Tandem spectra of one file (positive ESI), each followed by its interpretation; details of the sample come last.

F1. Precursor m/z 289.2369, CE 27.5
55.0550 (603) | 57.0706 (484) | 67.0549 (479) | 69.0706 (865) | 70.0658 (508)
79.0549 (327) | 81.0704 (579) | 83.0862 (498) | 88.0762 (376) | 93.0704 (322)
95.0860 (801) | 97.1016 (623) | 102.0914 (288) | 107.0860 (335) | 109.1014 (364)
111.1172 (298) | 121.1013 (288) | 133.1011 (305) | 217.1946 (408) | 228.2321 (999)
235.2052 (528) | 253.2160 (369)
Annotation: Mass differences fit 2 H2O to 253.2160, 3 H2O to 235.2052. By mass alone: 111.1172 C8H15+, 97.1016 C7H13+, 88.0762 C4H10NO+, 83.0862 C6H11+, 81.0704 C6H9+, 79.0549 C6H7+, 70.0658 C4H8N+, 69.0706 C5H9+, 67.0549 C5H7+, 57.0706 C4H9+, 55.0550 C4H7+.

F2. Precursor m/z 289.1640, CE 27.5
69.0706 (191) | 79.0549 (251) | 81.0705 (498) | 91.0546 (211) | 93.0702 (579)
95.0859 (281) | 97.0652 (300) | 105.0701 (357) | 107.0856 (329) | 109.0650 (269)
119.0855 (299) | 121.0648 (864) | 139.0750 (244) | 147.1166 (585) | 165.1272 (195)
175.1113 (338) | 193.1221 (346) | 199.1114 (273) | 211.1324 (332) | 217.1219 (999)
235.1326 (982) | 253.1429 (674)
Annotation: Mass differences fit 2 H2O to 253.1429, 3 H2O to 235.1326. By mass alone: 119.0855 C9H11+, 109.0650 C7H9O+, 107.0856 C8H11+, 105.0701 C8H9+, 97.0652 C6H9O+, 95.0859 C7H11+, 93.0702 C7H9+, 91.0546 C7H7+, 81.0705 C6H9+, 79.0549 C6H7+, 69.0706 C5H9+.

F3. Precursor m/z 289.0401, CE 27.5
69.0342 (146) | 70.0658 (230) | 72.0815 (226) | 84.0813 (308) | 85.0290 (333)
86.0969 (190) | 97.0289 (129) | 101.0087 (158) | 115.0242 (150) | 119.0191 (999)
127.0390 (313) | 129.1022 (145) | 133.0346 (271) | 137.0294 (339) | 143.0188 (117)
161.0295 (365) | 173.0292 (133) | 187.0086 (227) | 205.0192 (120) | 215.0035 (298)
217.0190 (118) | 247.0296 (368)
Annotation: Mass differences fit C2H2O to 247.0296. By mass alone: 97.0289 C5H5O2+, 86.0969 C5H12N+, 85.0290 C4H5O2+, 84.0813 C5H10N+, 72.0815 C4H10N+, 70.0658 C4H8N+, 69.0342 C4H5O+.

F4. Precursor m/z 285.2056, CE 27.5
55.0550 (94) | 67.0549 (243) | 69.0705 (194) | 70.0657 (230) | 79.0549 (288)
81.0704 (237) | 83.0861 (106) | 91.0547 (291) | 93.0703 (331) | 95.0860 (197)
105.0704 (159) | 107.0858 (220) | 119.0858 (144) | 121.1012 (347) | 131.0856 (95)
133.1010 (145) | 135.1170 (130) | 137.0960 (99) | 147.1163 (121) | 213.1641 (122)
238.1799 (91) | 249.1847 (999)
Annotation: Mass differences fit 2 H2O to 249.1847. By mass alone: 135.1170 C10H15+, 121.1012 C9H13+, 107.0858 C8H11+, 95.0860 C7H11+, 93.0703 C7H9+, 83.0861 C6H11+, 81.0704 C6H9+, 79.0549 C6H7+, 70.0657 C4H8N+, 69.0705 C5H9+, 67.0549 C5H7+, 55.0550 C4H7+.

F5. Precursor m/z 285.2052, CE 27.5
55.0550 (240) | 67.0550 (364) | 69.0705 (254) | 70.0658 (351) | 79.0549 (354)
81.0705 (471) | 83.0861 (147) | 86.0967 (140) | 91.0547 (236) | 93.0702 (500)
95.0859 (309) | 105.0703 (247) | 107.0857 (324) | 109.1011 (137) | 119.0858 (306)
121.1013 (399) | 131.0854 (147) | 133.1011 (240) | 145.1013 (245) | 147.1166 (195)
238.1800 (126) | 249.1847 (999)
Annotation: Mass differences fit 2 H2O to 249.1847. By mass alone: 121.1013 C9H13+, 109.1011 C8H13+, 107.0857 C8H11+, 95.0859 C7H11+, 93.0702 C7H9+, 86.0967 C5H12N+, 83.0861 C6H11+, 81.0705 C6H9+, 79.0549 C6H7+, 70.0658 C4H8N+, 69.0705 C5H9+, 67.0550 C5H7+, 55.0550 C4H7+.

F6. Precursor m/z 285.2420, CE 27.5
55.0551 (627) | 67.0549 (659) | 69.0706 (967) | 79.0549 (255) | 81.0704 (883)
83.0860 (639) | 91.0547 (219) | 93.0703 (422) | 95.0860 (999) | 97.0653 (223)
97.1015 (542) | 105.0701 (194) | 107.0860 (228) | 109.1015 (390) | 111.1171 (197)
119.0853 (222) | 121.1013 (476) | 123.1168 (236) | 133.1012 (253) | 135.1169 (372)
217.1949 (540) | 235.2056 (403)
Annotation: By mass alone: 123.1168 C9H15+, 111.1171 C8H15+, 109.1015 C8H13+, 97.1015 C7H13+, 97.0653 C6H9O+, 95.0860 C7H11+, 83.0860 C6H11+, 81.0704 C6H9+, 79.0549 C6H7+, 69.0706 C5H9+, 67.0549 C5H7+, 55.0551 C4H7+.

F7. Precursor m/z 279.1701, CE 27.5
57.0706 (62) = C4H9+ | 70.0658 (100) = C4H8N+ | 72.0814 (45) = C4H10N+ | 84.0450 (16) | 84.0813 (41) = C5H10N+
85.0112 (16) | 86.0969 (193) = C5H12N+ | 87.1002 (14) | 91.0548 (14) | 93.0703 (21)
102.0375 (18) | 103.0545 (56) = C8H7+ | 110.0715 (18) | 120.0116 (14) | 120.0808 (999) = C8H10N+
121.0284 (24) | 121.0844 (19) | 129.1022 (29) | 132.1017 (35) | 149.0232 (480) = C8H5O3+
233.1649 (31) | 279.1700 (69) = precursor
Annotation: Tentatively H-Leu-Phe-OH, CC(C)CC(N)C(=O)NC(Cc1ccccc1)C(=O)O or a related isomer (C15H22N2O3, [M+H]+). Likely class: Carboxylic acids and derivatives. Estimated probability 0.66.
Possible structures for C15H22N2O3 [M+H]+ (probability): H-Leu-Phe-OH, CC(C)CC(N)C(=O)NC(Cc1ccccc1)C(=O)O, p=0.30; Phenylalanylisoleucine, CCC(C)C(NC(=O)C(N)Cc1ccccc1)C(=O)O, p=0.11; H-Ile-Phe, CCC(C)C(N)C(=O)NC(Cc1ccccc1)C(=O)O, p=0.08; H-Phe-Leu-OH, CC(C)CC(NC(=O)C(N)Cc1ccccc1)C(=O)O, p=0.03; not listed, p=0.48

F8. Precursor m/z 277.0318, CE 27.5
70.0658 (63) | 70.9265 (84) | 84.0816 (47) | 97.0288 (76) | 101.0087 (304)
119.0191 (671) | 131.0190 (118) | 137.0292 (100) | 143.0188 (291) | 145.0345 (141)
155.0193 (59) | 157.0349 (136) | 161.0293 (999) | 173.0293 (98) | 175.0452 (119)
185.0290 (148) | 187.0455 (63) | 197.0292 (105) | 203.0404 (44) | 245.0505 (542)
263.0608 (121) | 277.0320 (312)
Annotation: By mass alone: 97.0288 C5H5O2+, 70.0658 C4H8N+.

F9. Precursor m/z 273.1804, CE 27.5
55.0550 (46) = C4H7+ | 67.0549 (41) = C5H7+ | 69.0705 (46) = C5H9+ | 70.0658 (172) = C4H8N+ | 72.0815 (86) = C4H10N+
81.0453 (39) = C4H5N2+ | 81.0704 (64) = C6H9+ | 84.0449 (52) = C4H6NO+ | 84.0813 (144) = C5H10N+ | 86.0969 (202) = C5H12N+
91.0546 (67) = C7H7+ | 110.0715 (80) | 120.0810 (77) = C8H10N+ | 129.1022 (68) = C6H13N2O+ | 136.0757 (60) = C8H10NO+
156.0768 (44) | 182.1536 (42) = C11H20NO+ | 210.1484 (60) = C12H20NO2+ | 219.1490 (78) = C13H19N2O+ | 237.1601 (45) = C13H21N2O2+
255.1706 (102) = C13H23N2O3+ | 273.1807 (999) = precursor
Annotation: Best ion formula, uncertain: C13H25N2O4+. Estimated probability 0.78.

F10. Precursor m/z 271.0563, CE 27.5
58.9958 (36) | 65.0393 (13) | 76.0222 (78) = C2H6NS+ | 86.9904 (31) | 88.0399 (13)
91.0547 (999) = C7H7+ | 92.0581 (15) | 105.0008 (50) = C3H5O2S+ | 122.0271 (263) = C3H8NO2S+ | 184.0248 (67) = C8H10NS2+
254.0301 (140) = C11H12NO2S2+ | 271.0566 (26) = precursor
Annotation: [M+H]+ of C11H14N2O2S2; best candidate, uncertain: 2-amino-3-(benzylcarbamothioylsulfanyl)propanoic acid, NC(CSC(=S)NCc1ccccc1)C(=O)O. Estimated probability 0.67.
Possible structures for C11H14N2O2S2 [M+H]+ (probability): 2-amino-3-(benzylcarbamothioylsulfanyl)propanoic acid, NC(CSC(=S)NCc1ccccc1)C(=O)O, p=0.67; not listed, p=0.33

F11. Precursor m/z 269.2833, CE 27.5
52.9496 (22) | 55.0550 (538) = C4H7+ | 57.0707 (566) = C4H9+ | 67.0548 (59) = C5H7+ | 69.0706 (999) = C5H9+
71.0862 (407) = C5H11+ | 79.0549 (23) | 81.0705 (95) = C6H9+ | 83.0861 (768) = C6H11+ | 85.1018 (202) = C6H13+
86.9905 (24) | 93.0699 (24) | 95.0861 (57) = C7H11+ | 97.1016 (498) = C7H13+ | 107.0857 (26)
111.1170 (264) = C8H15+ | 125.1323 (118) = C9H17+ | 137.0661 (32) | 149.8175 (27) | 153.0713 (27)
213.0009 (26) | 251.1998 (55)
Annotation: A weak lead: FOH 18:1, C18H36O, [M+H]+. Estimated probability 0.58.

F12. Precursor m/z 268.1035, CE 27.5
136.0615 (999) = C5H6N5+ | 138.0548 (11) | 268.1034 (100) = precursor
Annotation: C10H14N5O4+; most likely C10H13N5O4 as [M+H]+. No structure assigned. Estimated probability 0.71.
Possible structures for C10H13N5O4 [M+H]+ (probability): 2-(6-aminopurin-9-yl)-5-methoxyoxolane-3,4-diol, COC1OC(n2cnc3c(N)ncnc32)C(O)C1O, p=0.12; Adenosine, Nc1ncnc2c1ncn2C1OC(CO)C(O)C1O, p=0.09; 2-(hydroxymethyl)-5-(2-imino-1H-purin-9-yl)oxolane-3,4-diol, N=c1nc2c(c[nH]1)ncn2C1OC(CO)C(O)C1O, p=0.08; not listed, p=0.71

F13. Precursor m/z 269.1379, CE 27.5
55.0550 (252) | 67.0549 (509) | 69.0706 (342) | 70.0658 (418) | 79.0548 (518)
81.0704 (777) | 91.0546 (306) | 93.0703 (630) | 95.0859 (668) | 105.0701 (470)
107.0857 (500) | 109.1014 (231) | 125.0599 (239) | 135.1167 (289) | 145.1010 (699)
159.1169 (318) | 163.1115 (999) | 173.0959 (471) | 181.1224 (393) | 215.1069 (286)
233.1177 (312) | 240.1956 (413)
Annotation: Mass differences fit 2 H2O to 233.1177, 3 H2O to 215.1069, C6H10O5 to 107.0857. By mass alone: 159.1169 C12H15+, 145.1010 C11H13+, 135.1167 C10H15+, 125.0599 C7H9O2+, 109.1014 C8H13+, 107.0857 C8H11+, 105.0701 C8H9+, 95.0859 C7H11+, 93.0703 C7H9+, 91.0546 C7H7+, 81.0704 C6H9+, 79.0548 C6H7+, 70.0658 C4H8N+, 69.0706 C5H9+, 67.0549 C5H7+, 55.0550 C4H7+.

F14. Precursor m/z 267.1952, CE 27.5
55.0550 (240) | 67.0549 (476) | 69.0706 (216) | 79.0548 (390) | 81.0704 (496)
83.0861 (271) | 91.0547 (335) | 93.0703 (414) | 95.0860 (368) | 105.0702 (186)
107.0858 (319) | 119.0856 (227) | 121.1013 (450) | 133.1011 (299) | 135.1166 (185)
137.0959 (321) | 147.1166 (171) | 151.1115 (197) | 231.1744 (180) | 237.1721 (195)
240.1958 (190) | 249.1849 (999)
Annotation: Mass differences fit H2O to 249.1849, 2 H2O to 231.1744. By mass alone: 147.1166 C11H15+, 135.1166 C10H15+, 133.1011 C10H13+, 121.1013 C9H13+, 119.0856 C9H11+, 107.0858 C8H11+, 105.0702 C8H9+, 95.0860 C7H11+, 93.0703 C7H9+, 91.0547 C7H7+, 83.0861 C6H11+, 81.0704 C6H9+, 79.0548 C6H7+, 69.0706 C5H9+, 67.0549 C5H7+, 55.0550 C4H7+.

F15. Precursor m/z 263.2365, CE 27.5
55.0550 (157) = C4H7+ | 57.0707 (101) = C4H9+ | 67.0549 (940) = C5H7+ | 69.0706 (173) = C5H9+ | 79.0549 (211) = C6H7+
81.0705 (999) = C6H9+ | 83.0861 (131) = C6H11+ | 91.0546 (169) = C7H7+ | 93.0703 (238) = C7H9+ | 95.0859 (853) = C7H11+
105.0702 (101) = C8H9+ | 107.0858 (128) = C8H11+ | 109.1014 (385) = C8H13+ | 119.0857 (109) = C9H11+ | 121.1013 (142) = C9H13+
123.1170 (189) = C9H15+ | 133.1010 (122) = C10H13+ | 135.1168 (101) = C10H15+ | 147.1167 (109) = C11H15+ | 161.1323 (102) = C12H17+
245.2262 (324) = C18H29+ | 263.2367 (835) = precursor
Annotation: Composition C18H31O+; not identified further. Likely class: Fatty Acyls. Estimated probability 1.00.

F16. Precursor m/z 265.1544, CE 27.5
55.0550 (111) = C4H7+ | 57.0581 (11) | 70.0658 (10) | 72.0814 (999) = C4H10N+ | 86.0969 (16)
120.0808 (125) = C8H10N+ | 147.0438 (25) | 166.0862 (116) = C9H12NO2+ | 265.1544 (50) = precursor
Annotation: Likely Valylphenylalanine, CC(C)C(N)C(=O)NC(Cc1ccccc1)C(=O)O or a close isomer (C14H20N2O3, [M+H]+). Likely class: Carboxylic acids and derivatives. Estimated probability 0.77.
Possible structures for C14H20N2O3 [M+H]+ (probability): Valylphenylalanine, CC(C)C(N)C(=O)NC(Cc1ccccc1)C(=O)O, p=0.77; not listed, p=0.23

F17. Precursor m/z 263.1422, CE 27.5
56.0503 (29) | 61.0115 (12) | 70.0658 (18) | 84.0813 (18) | 86.0969 (999) = C5H12N+
104.0531 (55) = C4H10NS+ | 124.1123 (10) | 133.0317 (38) | 147.0439 (24) | 150.0582 (165) = C5H12NO2S+
169.1335 (26) | 215.1391 (13) | 217.1366 (17) | 263.1425 (87) = precursor
Annotation: C11H23N2O3S+; most likely C11H22N2O3S as [M+H]+. No structure assigned. Likely class: Carboxylic acids and derivatives. Estimated probability 0.93.
Possible structures for C11H22N2O3S [M+H]+ (probability): Leu-met, CSCCC(NC(=O)C(N)CC(C)C)C(=O)O, p=0.17; H-Ile-Met-OH, CCC(C)C(N)C(=O)NC(CCSC)C(=O)O, p=0.07; not listed, p=0.76

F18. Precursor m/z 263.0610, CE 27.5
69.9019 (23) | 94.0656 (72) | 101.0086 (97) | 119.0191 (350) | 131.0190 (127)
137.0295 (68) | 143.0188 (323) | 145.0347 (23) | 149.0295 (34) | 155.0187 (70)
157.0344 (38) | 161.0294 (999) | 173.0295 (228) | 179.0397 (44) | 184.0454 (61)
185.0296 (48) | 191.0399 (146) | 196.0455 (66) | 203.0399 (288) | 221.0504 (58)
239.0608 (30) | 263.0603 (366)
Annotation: Mass differences fit C2H4O2 to 203.0399, C5H8O4 to 131.0190. By mass alone: 94.0656 C6H8N+.

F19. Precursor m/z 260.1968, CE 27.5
56.0502 (34) | 69.0706 (51) = C5H9+ | 70.0658 (49) = C4H8N+ | 72.0815 (241) = C4H10N+ | 84.0450 (284) = C4H6NO+
84.0813 (956) = C5H10N+ | 86.0969 (999) = C5H12N+ | 101.0713 (35) | 101.1077 (32) | 119.0191 (33)
129.1022 (264) = C6H13N2O+ | 130.0499 (499) = C5H8NO3+ | 130.0862 (214) = C6H12NO2+ | 131.1184 (21) | 143.1178 (120) = C7H15N2O+
147.0763 (671) = C5H11N2O3+ | 147.1127 (253) = C6H15N2O2+ | 171.1130 (67) = C8H15N2O2+ | 242.1863 (38) | 243.1337 (68)
243.1700 (58) = C12H23N2O3+ | 260.1963 (330) = precursor
Annotation: Likely H-Lys-Leu-OH, CC(C)CC(NC(=O)C(N)CCCCN)C(=O)O or a close isomer (C12H25N3O3, [M+H]+). Estimated probability 0.74.
Possible structures for C12H25N3O3 [M+H]+ (probability): Lysyl-Isoleucine, CCC(C)C(NC(=O)C(N)CCCCN)C(=O)O, p=0.09; isoleucyl-lysine, CCC(C)C(N)C(=O)NC(CCCCN)C(=O)O, p=0.05; H-Lys-Leu-OH, CC(C)CC(NC(=O)C(N)CCCCN)C(=O)O, p=0.05; 6-amino-2-(2-aminohexanoylamino)hexanoic acid, CCCCC(N)C(=O)NC(CCCCN)C(=O)O, p=0.03; not listed, p=0.78

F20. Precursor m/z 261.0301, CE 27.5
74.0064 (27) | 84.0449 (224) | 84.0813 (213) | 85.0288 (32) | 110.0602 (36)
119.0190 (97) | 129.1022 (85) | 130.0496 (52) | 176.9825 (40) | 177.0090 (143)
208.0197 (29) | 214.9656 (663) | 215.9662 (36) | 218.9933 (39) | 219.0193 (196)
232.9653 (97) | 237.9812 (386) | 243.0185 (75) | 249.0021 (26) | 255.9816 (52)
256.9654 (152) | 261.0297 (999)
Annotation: Mass differences fit C2H2O to 219.0193. By mass alone: 130.0496 C5H8NO3+, 110.0602 C6H8NO+, 84.0449 C4H6NO+.

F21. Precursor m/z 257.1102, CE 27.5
65.0393 (10) | 69.9168 (13) | 91.0546 (999) = C7H7+ | 108.0810 (110) = C7H10N+ | 257.1099 (205) = precursor
Annotation: [M+H]+ of C15H16N2S; best candidate, uncertain: N,N'-Dibenzylthiourea, S=C(NCc1ccccc1)NCc1ccccc1. Estimated probability 0.69.
Possible structures for C15H16N2S [M+H]+ (probability): N,N'-Dibenzylthiourea, S=C(NCc1ccccc1)NCc1ccccc1, p=0.69; 1,1-dibenzylthiourea, NC(=S)N(Cc1ccccc1)Cc1ccccc1, p=0.11; not listed, p=0.20

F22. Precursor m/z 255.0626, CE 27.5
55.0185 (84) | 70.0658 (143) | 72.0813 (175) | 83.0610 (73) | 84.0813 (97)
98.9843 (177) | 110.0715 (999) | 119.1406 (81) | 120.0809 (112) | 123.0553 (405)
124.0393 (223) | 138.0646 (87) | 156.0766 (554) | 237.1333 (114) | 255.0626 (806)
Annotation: By mass alone: 120.0809 C8H10N+, 110.0715 C5H8N3+, 83.0610 C4H7N2+, 70.0658 C4H8N+, 55.0185 C3H3O+.

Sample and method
Organism listed for the study: Carica papaya
MS platform: Q Exactive
Study: Reference metabolome of Carica papaya, several tissues, redundant spectra removed
